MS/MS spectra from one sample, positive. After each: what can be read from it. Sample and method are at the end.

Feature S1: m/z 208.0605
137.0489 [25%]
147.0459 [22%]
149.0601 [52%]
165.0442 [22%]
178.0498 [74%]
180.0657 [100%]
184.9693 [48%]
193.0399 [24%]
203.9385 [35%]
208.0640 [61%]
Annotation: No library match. Candidate ion formulas, none certain: C10H10NO4+ (score 0.69, explains 32%). Precursor loses CO to 180.0657, CH2O to 178.0498. RT = 1.4 min

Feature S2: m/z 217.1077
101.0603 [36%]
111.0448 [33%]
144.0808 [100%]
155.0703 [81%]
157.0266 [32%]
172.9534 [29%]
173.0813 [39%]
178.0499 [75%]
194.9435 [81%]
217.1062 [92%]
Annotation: Ion formula probably C10H17O5+. Much of the strong signal is not assigned to this ion. RT = 1.4 min

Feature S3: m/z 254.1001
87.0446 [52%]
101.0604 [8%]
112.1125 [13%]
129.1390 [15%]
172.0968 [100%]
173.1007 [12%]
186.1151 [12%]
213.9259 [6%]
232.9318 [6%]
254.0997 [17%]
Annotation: Tentatively 2-[acetyl(2-acetyloxyethyl)amino]ethyl acetate, CC(=O)OCCN(CCOC(C)=O)C(C)=O (C10H17NO5, [M+Na]+). (p = 0.62). RT = 1.4 min.
Structure candidates for C10H17NO5 [M+Na]+, most likely first: 0.62 2-[acetyl(2-acetyloxyethyl)amino]ethyl acetate, CC(=O)OCCN(CCOC(C)=O)C(C)=O; 0.38 none of these

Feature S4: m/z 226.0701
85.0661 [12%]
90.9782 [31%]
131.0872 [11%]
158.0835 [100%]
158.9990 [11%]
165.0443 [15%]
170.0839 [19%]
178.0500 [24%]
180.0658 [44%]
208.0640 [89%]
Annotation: Ion formula probably C10H12NO5+. This scan alone may not settle the call. Much of the strong signal is not assigned to this ion. RT = 1.4 min

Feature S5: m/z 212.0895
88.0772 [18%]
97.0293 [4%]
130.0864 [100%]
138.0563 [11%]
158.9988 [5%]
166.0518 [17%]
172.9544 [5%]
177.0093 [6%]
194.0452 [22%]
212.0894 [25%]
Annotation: Ion formula probably C8H15NNaO4+. Likely class: Carboxylic acids and derivatives. (p = 0.66). RT = 1.4 min.
Structure candidates for C8H15NO4 [M+Na]+, most likely first: 0.14 CC(=O)OCCN(CCO)C(C)=O (in silico); 0.86 none of these

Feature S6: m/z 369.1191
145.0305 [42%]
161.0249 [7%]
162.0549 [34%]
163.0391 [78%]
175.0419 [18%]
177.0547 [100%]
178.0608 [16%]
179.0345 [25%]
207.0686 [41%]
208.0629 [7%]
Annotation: Tentatively 3-O-Feruloylquinic acid, COc1cc(C=CC(=O)OC2CC(O)(C(=O)O)CC(O)C2O)ccc1O or a related isomer (C17H20O9, [M+H]+). This scan alone may not settle the call. (p = 0.62). RT = 1.4 min.
Structure candidates for C17H20O9 [M+H]+, most likely first: 0.13 4-Feruloylquinic acid, COc1cc(C=CC(=O)OC2C(O)CC(O)(C(=O)O)CC2O)ccc1O; 0.10 3-O-Feruloylquinic acid, COc1cc(C=CC(=O)OC2CC(O)(C(=O)O)CC(O)C2O)ccc1O; 0.03 Methyl chlorogenate, COC(=O)C1(O)CC(O)C(O)C(OC(=O)C=Cc2ccc(O)c(O)c2)C1; 0.74 none of these

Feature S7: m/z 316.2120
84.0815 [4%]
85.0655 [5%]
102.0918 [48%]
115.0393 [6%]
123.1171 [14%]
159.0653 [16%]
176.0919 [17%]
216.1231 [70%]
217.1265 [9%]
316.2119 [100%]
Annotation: Tentatively COC(=O)CCC(=O)OCCN1C(C)(C)CC(O)CC1(C)C (C16H29NO5, [M+H]+). (p = 0.64). RT = 1.5 min.
Structure candidates for C16H29NO5 [M+H]+, most likely first: 0.64 COC(=O)CCC(=O)OCCN1C(C)(C)CC(O)CC1(C)C; 0.06 C=C(CC(=O)OC)OOCCN1C(C)(C)CC(O)CC1(C)C; 0.03 COC(=O)CCC(=O)OCCN1C(C)(C)CCC(O)C1(C)C; 0.27 none of these

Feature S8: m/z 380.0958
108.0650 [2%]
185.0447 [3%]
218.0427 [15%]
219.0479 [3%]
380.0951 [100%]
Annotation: Ion C15H19NNaO9+, likely [M+Na]+ of C15H19NO9; structure open. (p = 0.84). RT = 1.5 min.
Structure candidates for C15H19NO9 [M+Na]+, most likely first: 0.06 COc1ccc(C=C[N+](=O)[O-])cc1OC1OC(CO)C(O)C(O)C1O; 0.06 cyclo-dopa 5-O-glucoside, O=C(O)C1Cc2cc(OC3OC(CO)C(O)C(O)C3O)c(O)cc2N1; 0.03 COc1cc(C=C[N+](=O)[O-])ccc1OC1OC(CO)C(O)C(O)C1O; 0.85 none of these

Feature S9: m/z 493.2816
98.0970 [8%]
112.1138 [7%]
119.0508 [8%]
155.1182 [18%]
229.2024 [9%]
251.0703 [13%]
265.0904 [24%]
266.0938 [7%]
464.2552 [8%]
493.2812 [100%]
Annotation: Tentatively O=C1C2c3cc(ccc3OC2c2ccc(O)cc2)C2CC(O)=NCCCN1CCCCNCCCN2 or a related isomer (C28H36N4O4, [M+H]+). Likely class: 2-arylbenzofuran flavonoids. (p = 0.52). RT = 1.5 min.
Structure candidates for C28H36N4O4 [M+H]+, most likely first: 0.35 O=C1C2c3cc(ccc3OC2c2ccc(O)cc2)C2CC(O)=NCCCN1CCCCNCCCN2; 0.12 O=C1CC2NCCCNCCCCN(CCCN1)C(=O)C=Cc1ccc(O)c(c1)Oc1ccc2cc1; 0.11 O=C1CC2NCCCNCCCCN(CCCN1)C(=O)C1c3c(cccc32)OC1c1ccc(O)cc1; 0.06 O=C1CC2NCCCCNCCCN(CCCN1)C(=O)C1c3cc2ccc3OC1c1ccc(O)cc1; 0.36 none of these

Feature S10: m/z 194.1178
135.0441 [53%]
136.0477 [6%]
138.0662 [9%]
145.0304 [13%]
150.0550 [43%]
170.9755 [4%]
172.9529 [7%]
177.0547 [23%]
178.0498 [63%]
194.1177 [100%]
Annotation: Ion formula probably C11H16NO2+. RT = 1.5 min

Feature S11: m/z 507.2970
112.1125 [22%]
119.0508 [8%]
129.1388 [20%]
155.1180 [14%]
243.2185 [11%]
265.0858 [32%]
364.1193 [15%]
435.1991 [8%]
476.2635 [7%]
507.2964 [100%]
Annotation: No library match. No formula scored well. By mass alone: 129.1388 C7H17N2+, 112.1125 C7H14N+. RT = 1.5 min

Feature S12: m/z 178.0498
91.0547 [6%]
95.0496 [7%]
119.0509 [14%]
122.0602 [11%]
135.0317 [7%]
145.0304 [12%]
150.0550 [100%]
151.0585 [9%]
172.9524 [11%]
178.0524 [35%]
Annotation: The ion is C9H8NO3+. This scan alone may not settle the call. (p = 0.94). RT = 1.5 min.
Structure candidates, most likely first: 0.09 5-Methoxyisatin, COc1ccc2c(c1)C(=O)C(=O)N2 as [M+H]+; 0.03 2-Hydroxy-7-methoxy-2H-1,4-benzoxazin-3(4H)-one, COc1ccc2c(c1)OC(O)C(=O)N2 as [M+H-H2O]+; 0.88 none of these

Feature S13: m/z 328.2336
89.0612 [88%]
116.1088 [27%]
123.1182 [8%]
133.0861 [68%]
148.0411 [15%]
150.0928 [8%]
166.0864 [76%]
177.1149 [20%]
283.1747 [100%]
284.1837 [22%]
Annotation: Ion formula probably C14H34NO7+. Likely class: Organooxygen compounds. This scan alone may not settle the call. (p = 0.81). RT = 1.5 min

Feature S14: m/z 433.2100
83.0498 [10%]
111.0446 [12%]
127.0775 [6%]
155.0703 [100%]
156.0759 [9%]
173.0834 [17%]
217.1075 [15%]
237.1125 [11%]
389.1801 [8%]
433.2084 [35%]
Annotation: Tentatively 1,4,7,14,17,20-hexaoxacyclohexacosane-8,13,21,26-tetrone, O=C1CCCCC(=O)OCCOCCOC(=O)CCCCC(=O)OCCOCCO1 (C20H32O10, [M+H]+). Likely class: Carboxylic acids and derivatives. (p = 0.64). RT = 1.5 min.
Structure candidates for C20H32O10 [M+H]+, most likely first: 0.64 1,4,7,14,17,20-hexaoxacyclohexacosane-8,13,21,26-tetrone, O=C1CCCCC(=O)OCCOCCOC(=O)CCCCC(=O)OCCOCCO1; 0.36 none of these

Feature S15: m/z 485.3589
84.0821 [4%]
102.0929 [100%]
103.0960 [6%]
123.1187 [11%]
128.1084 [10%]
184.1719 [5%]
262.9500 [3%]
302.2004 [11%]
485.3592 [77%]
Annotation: The ion is C26H49N2O6+. This scan alone may not settle the call. Much of the strong signal is not assigned to this ion. RT = 1.5 min

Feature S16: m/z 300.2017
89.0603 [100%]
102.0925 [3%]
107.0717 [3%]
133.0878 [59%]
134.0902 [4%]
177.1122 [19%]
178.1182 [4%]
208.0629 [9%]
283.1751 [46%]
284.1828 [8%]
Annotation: [M+NH4]+ of C12H26O7, probably Hexaethylene glycol, OCCOCCOCCOCCOCCOCCO. Likely class: Organooxygen compounds. This scan alone may not settle the call. (p = 0.88). RT = 1.5 min.
Structure candidates for C12H26O7 [M+NH4]+, most likely first: 0.88 Hexaethylene glycol, OCCOCCOCCOCCOCCOCCO; 0.12 none of these

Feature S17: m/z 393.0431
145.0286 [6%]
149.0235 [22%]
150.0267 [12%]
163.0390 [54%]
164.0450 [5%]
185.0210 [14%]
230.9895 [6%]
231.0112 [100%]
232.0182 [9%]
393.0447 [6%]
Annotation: Tentatively 2-O-Caffeoylhydroxycitric acid, O=C(O)CC(O)(C(=O)O)C(OC(=O)C=Cc1ccc(O)c(O)c1)C(=O)O (C15H14O11, [M+Na]+). (p = 0.59). RT = 1.5 min.
Structure candidates for C15H14O11 [M+Na]+, most likely first: 0.59 2-O-Caffeoylhydroxycitric acid, O=C(O)CC(O)(C(=O)O)C(OC(=O)C=Cc1ccc(O)c(O)c1)C(=O)O; 0.41 none of these

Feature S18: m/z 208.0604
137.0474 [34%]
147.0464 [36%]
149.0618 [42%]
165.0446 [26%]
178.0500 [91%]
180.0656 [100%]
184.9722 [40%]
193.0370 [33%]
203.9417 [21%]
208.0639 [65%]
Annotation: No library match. No formula scored well. Precursor loses CO to 180.0656, CH2O to 178.0500. RT = 1.5 min

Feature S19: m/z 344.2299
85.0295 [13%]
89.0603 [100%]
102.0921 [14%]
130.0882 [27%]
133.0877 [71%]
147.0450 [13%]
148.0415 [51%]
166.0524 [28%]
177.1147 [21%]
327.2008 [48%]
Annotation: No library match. No formula scored well. By mass alone: 102.0921 C5H12NO+, 89.0603 C4H9O2+. Often a marker: 89.0603 (polyethylene glycol unit); isomers are possible. RT = 1.5 min

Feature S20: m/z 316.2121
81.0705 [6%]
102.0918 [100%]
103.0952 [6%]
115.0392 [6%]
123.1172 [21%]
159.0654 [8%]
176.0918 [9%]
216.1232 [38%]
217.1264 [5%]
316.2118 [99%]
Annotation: Tentatively COC(=O)CCC(=O)OCCN1C(C)(C)CC(O)CC1(C)C (C16H29NO5, [M+H]+). Likely class: Fatty Acyls. (p = 0.62). RT = 1.6 min.
Structure candidates for C16H29NO5 [M+H]+, most likely first: 0.62 COC(=O)CCC(=O)OCCN1C(C)(C)CC(O)CC1(C)C; 0.07 C=C(CC(=O)OC)OOCCN1C(C)(C)CC(O)CC1(C)C; 0.05 COC(=O)CCC(=O)OCCN1C(C)(C)CCC(O)C1(C)C; 0.26 none of these

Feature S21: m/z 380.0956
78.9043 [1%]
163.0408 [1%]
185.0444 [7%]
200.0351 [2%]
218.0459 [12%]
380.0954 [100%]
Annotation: Tentatively HMBOA + O-Hex, COc1ccc2c(c1)OC(OC1OC(CO)C(O)C(O)C1O)C(=O)N2 or a related isomer (C15H19NO9, [M+Na]+). (p = 0.70). RT = 1.6 min.
Structure candidates for C15H19NO9 [M+Na]+, most likely first: 0.70 HMBOA + O-Hex, COc1ccc2c(c1)OC(OC1OC(CO)C(O)C(O)C1O)C(=O)N2; 0.08 cyclo-dopa 5-O-glucoside, O=C(O)C1Cc2cc(OC3OC(CO)C(O)C(O)C3O)c(O)cc2N1; 0.03 O=C1Nc2ccc(CO)cc2OC1OC1OC(CO)C(O)C(O)C1O; 0.19 none of these

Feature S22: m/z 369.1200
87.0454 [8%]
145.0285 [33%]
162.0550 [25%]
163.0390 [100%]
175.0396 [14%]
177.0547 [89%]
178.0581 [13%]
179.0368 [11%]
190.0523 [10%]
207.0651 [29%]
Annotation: Tentatively 3-O-Feruloylquinic acid, COc1cc(C=CC(=O)OC2CC(O)(C(=O)O)CC(O)C2O)ccc1O or a related isomer (C17H20O9, [M+H]+). This scan alone may not settle the call. (p = 0.62). RT = 1.6 min.
Structure candidates for C17H20O9 [M+H]+, most likely first: 0.13 4-Feruloylquinic acid, COc1cc(C=CC(=O)OC2C(O)CC(O)(C(=O)O)CC2O)ccc1O; 0.10 3-O-Feruloylquinic acid, COc1cc(C=CC(=O)OC2CC(O)(C(=O)O)CC(O)C2O)ccc1O; 0.03 Methyl chlorogenate, COC(=O)C1(O)CC(O)C(O)C(OC(=O)C=Cc2ccc(O)c(O)c2)C1; 0.74 none of these

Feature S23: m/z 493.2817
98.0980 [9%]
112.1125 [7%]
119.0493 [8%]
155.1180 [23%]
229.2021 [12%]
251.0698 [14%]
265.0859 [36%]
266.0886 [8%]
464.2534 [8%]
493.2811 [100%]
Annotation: Tentatively O=C1CC2NCCCNCCCCN(CCCN1)C(=O)C1c3c(cccc32)OC1c1ccc(O)cc1 or a related isomer (C28H36N4O4, [M+H]+). (p = 0.51). RT = 1.6 min.
Structure candidates for C28H36N4O4 [M+H]+, most likely first: 0.27 O=C1C2c3cc(ccc3OC2c2ccc(O)cc2)C2CC(O)=NCCCN1CCCCNCCCN2; 0.15 O=C1CC2NCCCNCCCCN(CCCN1)C(=O)C=Cc1ccc(O)c(c1)Oc1ccc2cc1; 0.14 O=C1CC2NCCCNCCCCN(CCCN1)C(=O)C1c3c(cccc32)OC1c1ccc(O)cc1; 0.44 none of these

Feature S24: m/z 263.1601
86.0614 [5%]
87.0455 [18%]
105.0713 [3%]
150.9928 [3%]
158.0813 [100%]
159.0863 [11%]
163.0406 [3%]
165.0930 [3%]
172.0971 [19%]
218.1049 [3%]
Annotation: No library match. Candidate ion formulas, none certain: C11H23N2O5+ (score 0.21, explains 33%). Precursor loses C3H9NO2 to 172.0971. RT = 1.6 min

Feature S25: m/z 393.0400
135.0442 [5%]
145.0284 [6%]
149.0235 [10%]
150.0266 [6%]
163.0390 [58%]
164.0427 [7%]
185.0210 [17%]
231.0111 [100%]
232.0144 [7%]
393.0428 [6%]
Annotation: Tentatively 2-O-Caffeoylhydroxycitric acid, O=C(O)CC(O)(C(=O)O)C(OC(=O)C=Cc1ccc(O)c(O)c1)C(=O)O (C15H14O11, [M+Na]+). (p = 0.59). RT = 1.6 min.
Structure candidates for C15H14O11 [M+Na]+, most likely first: 0.59 2-O-Caffeoylhydroxycitric acid, O=C(O)CC(O)(C(=O)O)C(OC(=O)C=Cc1ccc(O)c(O)c1)C(=O)O; 0.41 none of these

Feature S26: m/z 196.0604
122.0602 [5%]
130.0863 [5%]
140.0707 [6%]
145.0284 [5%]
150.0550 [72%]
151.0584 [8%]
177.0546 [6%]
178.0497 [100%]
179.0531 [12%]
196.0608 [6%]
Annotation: Tentatively 2-Hydroxy-7-methoxy-2H-1,4-benzoxazin-3(4H)-one, COc1ccc2c(c1)OC(O)C(=O)N2 (C9H9NO4, [M+H]+). (p = 0.56). RT = 1.6 min.
Structure candidates for C9H9NO4 [M+H]+, most likely first: 0.56 2-Hydroxy-7-methoxy-2H-1,4-benzoxazin-3(4H)-one, COc1ccc2c(c1)OC(O)C(=O)N2; 0.44 none of these

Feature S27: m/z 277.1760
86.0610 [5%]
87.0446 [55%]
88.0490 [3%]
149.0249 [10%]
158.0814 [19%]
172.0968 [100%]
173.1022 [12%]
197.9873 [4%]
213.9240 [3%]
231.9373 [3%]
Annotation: Ion formula probably C12H25N2O5+. (p = 0.90). RT = 1.6 min

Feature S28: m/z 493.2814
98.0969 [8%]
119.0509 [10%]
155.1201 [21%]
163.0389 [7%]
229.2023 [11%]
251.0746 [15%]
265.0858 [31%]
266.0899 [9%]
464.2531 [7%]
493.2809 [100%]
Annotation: Tentatively O=C1C2c3cc(ccc3OC2c2ccc(O)cc2)C2CC(O)=NCCCN1CCCCNCCCN2 or a related isomer (C28H36N4O4, [M+H]+). Likely class: 2-arylbenzofuran flavonoids. (p = 0.52). RT = 1.7 min.
Structure candidates for C28H36N4O4 [M+H]+, most likely first: 0.35 O=C1C2c3cc(ccc3OC2c2ccc(O)cc2)C2CC(O)=NCCCN1CCCCNCCCN2; 0.12 O=C1CC2NCCCNCCCCN(CCCN1)C(=O)C=Cc1ccc(O)c(c1)Oc1ccc2cc1; 0.11 O=C1CC2NCCCNCCCCN(CCCN1)C(=O)C1c3c(cccc32)OC1c1ccc(O)cc1; 0.06 O=C1CC2NCCCCNCCCN(CCCN1)C(=O)C1c3cc2ccc3OC1c1ccc(O)cc1; 0.36 none of these

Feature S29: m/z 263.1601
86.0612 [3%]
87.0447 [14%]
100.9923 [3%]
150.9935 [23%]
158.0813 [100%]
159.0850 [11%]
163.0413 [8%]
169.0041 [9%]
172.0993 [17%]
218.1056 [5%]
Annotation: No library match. Candidate ion formulas, none certain: C11H23N2O5+ (score 0.13, explains 35%). By mass alone: 87.0447 C4H7O2+. RT = 1.7 min

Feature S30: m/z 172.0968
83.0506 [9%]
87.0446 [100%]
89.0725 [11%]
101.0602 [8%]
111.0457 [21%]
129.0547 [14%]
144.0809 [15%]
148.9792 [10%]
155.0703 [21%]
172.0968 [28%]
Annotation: Ion formula probably C8H14NO3+. This scan alone may not settle the call. (p = 0.78). RT = 1.7 min

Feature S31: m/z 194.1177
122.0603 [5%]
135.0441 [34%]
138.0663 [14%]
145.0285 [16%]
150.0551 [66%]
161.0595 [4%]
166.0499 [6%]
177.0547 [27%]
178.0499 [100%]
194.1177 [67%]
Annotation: Ion formula probably C11H16NO2+. RT = 1.7 min

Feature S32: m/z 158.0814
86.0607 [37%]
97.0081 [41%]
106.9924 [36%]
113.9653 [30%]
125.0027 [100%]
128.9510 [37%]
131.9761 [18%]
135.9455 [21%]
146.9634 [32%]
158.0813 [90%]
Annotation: The ion is C7H12NO3+. Another ion of the same compound would help confirm this. Much of the strong signal is not assigned to this ion. RT = 1.7 min

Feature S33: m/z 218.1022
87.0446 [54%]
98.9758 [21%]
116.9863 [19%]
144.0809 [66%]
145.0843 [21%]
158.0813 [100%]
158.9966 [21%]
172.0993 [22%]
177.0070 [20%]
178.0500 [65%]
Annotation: Ion C9H16NO5+, likely [M+H]+ of C9H15NO5; structure open. Much of the strong signal is not assigned to this ion. RT = 1.7 min

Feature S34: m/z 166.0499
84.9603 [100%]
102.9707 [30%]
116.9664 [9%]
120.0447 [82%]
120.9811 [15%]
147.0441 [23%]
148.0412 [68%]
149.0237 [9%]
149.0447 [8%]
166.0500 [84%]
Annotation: Ion formula probably C8H8NO3+. RT = 1.7 min

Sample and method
Species: Zea mays
Acquired on: Q-Exactive
Sample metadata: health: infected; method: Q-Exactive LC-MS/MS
Study: 3D-Maize I
Tags: Maize, Metabolomics, LC-MS/MS
Repository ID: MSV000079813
